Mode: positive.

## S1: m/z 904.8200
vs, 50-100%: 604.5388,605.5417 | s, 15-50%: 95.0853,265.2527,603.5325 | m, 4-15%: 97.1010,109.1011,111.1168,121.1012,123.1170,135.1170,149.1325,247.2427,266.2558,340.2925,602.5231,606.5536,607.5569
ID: Tentative composition C57H108NO6+. The selected precursor is its M+2 isotope peak. Elutes at 28.1 min.

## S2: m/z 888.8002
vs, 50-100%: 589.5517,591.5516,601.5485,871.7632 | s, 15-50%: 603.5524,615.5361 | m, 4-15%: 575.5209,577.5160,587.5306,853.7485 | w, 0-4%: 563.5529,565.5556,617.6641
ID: Tentative composition C56H106NO6+. Elutes at 28.0 min.

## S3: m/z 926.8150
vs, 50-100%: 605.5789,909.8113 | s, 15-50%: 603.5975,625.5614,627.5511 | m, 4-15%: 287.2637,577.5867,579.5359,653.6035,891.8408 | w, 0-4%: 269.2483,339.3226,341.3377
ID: Tentative composition C59H108NO6+. A better scan would help confirm this. Elutes at 28.0 min.

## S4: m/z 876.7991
vs, 50-100%: 577.5065 [C36H67NO4+•],603.4977 | m, 4-15%: 575.5312,579.4953,859.6940
ID: Tentative composition C55H106NO6+. Confidence 0.81. Elutes at 28.2 min.

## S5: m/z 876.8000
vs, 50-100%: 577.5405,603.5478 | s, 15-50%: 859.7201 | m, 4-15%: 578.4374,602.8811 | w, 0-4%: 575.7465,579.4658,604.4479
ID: Tentative composition C55H106NO6+. Elutes at 28.0 min.

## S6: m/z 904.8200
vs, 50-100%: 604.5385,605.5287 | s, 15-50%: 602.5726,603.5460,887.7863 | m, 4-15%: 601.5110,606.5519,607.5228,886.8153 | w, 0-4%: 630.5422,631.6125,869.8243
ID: Tentative composition C57H108NO6+. The selected precursor is its M+2 isotope peak. Elutes at 28.2 min.

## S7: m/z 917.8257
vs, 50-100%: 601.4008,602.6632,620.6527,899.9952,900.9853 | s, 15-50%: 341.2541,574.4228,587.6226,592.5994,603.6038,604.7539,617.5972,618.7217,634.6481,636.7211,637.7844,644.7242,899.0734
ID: Tentative composition C57H109N2O6+. A better scan would help confirm this. Elutes at 28.1 min.

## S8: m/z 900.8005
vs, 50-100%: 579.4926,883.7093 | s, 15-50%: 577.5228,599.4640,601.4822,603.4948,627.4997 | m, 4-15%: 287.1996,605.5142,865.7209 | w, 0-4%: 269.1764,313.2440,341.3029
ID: Tentative composition C57H106NO6+. Elutes at 28.0 min.

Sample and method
Organism or sample type: Homo sapiens
Acquired on: LTQ Velos ETD
Study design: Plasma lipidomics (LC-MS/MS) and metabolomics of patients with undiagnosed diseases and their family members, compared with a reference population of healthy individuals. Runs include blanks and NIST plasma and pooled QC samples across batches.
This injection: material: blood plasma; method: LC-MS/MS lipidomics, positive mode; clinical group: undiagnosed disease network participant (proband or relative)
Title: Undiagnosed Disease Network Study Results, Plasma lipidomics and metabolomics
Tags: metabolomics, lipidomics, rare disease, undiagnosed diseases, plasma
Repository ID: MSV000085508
